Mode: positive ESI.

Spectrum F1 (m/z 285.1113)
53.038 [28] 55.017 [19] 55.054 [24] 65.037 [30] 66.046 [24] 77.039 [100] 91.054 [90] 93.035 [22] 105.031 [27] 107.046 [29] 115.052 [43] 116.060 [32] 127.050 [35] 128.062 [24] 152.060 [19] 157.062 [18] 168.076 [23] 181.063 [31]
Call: Likely formula C17H16O4 ([M+H]+, ion C17H17O4+). (p = 0.76). Observed at 1.6 min.
Assigned peaks: 181.063: C13H9O+; 91.054: C7H7+; 77.039: C6H5+; 65.037: C5H5+; 55.054: C4H7+; 55.017: C3H3O+; 53.038: C4H5+

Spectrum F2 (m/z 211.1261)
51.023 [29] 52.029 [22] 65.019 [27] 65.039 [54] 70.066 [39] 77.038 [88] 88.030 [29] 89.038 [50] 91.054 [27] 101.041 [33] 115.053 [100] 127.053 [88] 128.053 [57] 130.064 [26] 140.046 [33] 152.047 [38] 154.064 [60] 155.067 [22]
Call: By mass alone: 70.066 C4H8N+, 65.039 C5H5+, 51.023 C4H3+. Commonly read as 70.066 (proline immonium), though other structures fit. Observed at 1.4 min.

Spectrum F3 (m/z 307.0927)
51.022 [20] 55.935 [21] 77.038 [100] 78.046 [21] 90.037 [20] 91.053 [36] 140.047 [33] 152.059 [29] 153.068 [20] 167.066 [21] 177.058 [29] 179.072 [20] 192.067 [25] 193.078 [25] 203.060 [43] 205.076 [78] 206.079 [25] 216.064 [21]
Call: Composition C17H16NaO4+; not identified further. This ion alone may not settle the call. Much of the strong signal is not assigned to this ion. Observed at 1.6 min.

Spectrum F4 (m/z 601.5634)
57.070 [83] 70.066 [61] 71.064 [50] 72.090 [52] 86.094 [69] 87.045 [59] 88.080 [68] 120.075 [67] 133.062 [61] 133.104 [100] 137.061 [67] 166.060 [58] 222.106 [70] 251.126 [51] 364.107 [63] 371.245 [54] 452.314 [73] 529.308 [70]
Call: By mass alone: 70.066 C4H8N+, 57.070 C4H9+. Commonly read as 70.066 (proline immonium), though other structures fit. Observed at 3.0 min.

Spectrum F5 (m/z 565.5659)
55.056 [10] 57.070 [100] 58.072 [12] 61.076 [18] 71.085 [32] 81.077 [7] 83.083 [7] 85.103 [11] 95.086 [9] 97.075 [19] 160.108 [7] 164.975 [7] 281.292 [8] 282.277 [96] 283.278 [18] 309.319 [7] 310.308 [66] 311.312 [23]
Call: Tentatively N-[2-(hexadecanoylamino)ethyl]octadecanamide, CCCCCCCCCCCCCCCCCC(=O)NCCNC(=O)CCCCCCCCCCCCCCC or a related isomer (C36H72N2O2, [M+H]+). (p = 0.67). Observed at 3.5 min.
Assigned peaks: 310.308: C20H40NO+; 282.277: C18H36NO+; 281.292: C18H37N2+; 97.075: C5H9N2+; 95.086: C7H11+; 71.085: C5H11+; 61.076: C2H9N2+; 57.070: C4H9+
Ranked candidates for C36H72N2O2 [M+H]+: N-[2-(hexadecanoylamino)ethyl]octadecanamide, CCCCCCCCCCCCCCCCCC(=O)NCCNC(=O)CCCCCCCCCCCCCCC 67%; other 33%

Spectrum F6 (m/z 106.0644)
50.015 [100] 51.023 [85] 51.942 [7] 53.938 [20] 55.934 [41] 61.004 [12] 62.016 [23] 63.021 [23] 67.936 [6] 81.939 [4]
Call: Tentative composition C7H8N+. (p = 0.85). Observed at 0.8 min.
Assigned peaks: 63.021: C5H3+; 51.023: C4H3+

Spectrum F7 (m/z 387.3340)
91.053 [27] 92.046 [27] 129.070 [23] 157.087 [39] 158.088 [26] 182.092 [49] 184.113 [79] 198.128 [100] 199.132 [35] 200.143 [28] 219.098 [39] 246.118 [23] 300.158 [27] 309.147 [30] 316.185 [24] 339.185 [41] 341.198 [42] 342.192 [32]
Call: Composition C23H44N2NaO+; not identified further. This ion alone may not settle the call. Observed at 3.0 min.

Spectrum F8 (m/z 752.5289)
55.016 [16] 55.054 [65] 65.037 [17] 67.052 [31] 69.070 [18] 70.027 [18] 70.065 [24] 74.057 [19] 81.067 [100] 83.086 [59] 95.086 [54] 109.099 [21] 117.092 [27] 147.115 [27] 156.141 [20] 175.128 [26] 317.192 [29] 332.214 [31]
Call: By mass alone: 117.092 C6H13O2+, 95.086 C7H11+, 83.086 C6H11+, 70.065 C4H8N+, 70.027 C3H4NO+, 69.070 C5H9+, 55.054 C4H7+. Commonly read as 70.065 (proline immonium), though other structures fit. Observed at 2.9 min.

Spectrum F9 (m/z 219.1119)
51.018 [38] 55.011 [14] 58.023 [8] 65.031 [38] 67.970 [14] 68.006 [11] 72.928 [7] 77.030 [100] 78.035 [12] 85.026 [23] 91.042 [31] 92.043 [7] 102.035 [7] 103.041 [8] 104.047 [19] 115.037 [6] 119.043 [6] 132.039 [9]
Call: Tentative composition C10H16N2NaO2+. This ion alone may not settle the call. Much of the strong signal is not assigned to this ion. Observed at 1.1 min.

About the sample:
Sample origin: Antarctic bacteria
Instrument: Agilent QTOF
Sample metadata: medium: IMA
Dataset: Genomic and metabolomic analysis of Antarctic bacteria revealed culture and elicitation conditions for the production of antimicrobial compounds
Keywords: Metabolome, Antarctic, Bacteria
MassIVE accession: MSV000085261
